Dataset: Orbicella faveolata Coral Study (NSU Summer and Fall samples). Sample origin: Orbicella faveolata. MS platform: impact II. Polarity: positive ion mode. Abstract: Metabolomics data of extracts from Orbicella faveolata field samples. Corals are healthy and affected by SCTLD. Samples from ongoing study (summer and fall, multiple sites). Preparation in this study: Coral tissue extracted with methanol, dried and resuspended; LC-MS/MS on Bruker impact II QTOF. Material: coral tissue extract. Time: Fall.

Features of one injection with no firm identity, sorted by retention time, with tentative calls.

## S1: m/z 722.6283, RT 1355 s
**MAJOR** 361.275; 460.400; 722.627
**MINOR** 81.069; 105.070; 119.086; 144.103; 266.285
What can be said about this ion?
Ranked ion formulas (unconfirmed): C44H84NO6+ (score 0.80, explains 92%). If C44H84NO6+: peaks explained: 460.400 C26H54NO5+, 361.275 C23H37O3+, 266.285 C18H36N+, 119.086 C9H11+, 105.070 C8H9+, 81.069 C6H9+. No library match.

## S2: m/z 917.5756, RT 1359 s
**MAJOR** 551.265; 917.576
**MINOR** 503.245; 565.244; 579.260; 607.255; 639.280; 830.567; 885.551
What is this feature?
Ion formula probably C56H77N4O7+.
Ranked candidates for C56H76N4O7 [M+H]+: 38% C=Cc1c(C)c2cc3nc(c4c5nc(cc6[nH]c(cc1[nH]2)c(C)c6CC)C(C)=C5C(=O)OC4(OC)C(=O)OC)C(CCC(=O)OCC=C(C)CCCC(C)CCCC(C)CCCC(C)C)C3C; 3% C=Cc1c2[nH]c(c1C)C=C1N=C(C(=C(O)C(=O)OC)C3=NC(=CC4=NC(=C2)C(C)=C4CC)C(C)=C3C(=O)OC)C(CCC(=O)OCC=C(C)CCCC(C)CCCC(C)CCCC(C)C)C1C; 59% something else
Peak formulas, by exact mass: 551.265: C33H35N4O4+; 565.244: C33H33N4O5+; 579.260: C34H35N4O5+; 607.255: C35H35N4O6+; 639.280: C36H39N4O7+; 885.551: C55H73N4O6+ loss of CH4O; 917.576: C56H77N4O7+ precursor

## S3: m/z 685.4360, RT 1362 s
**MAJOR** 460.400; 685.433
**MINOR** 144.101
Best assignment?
The ion is C42H63NaO4P+. Another ion of the same compound would help confirm this.
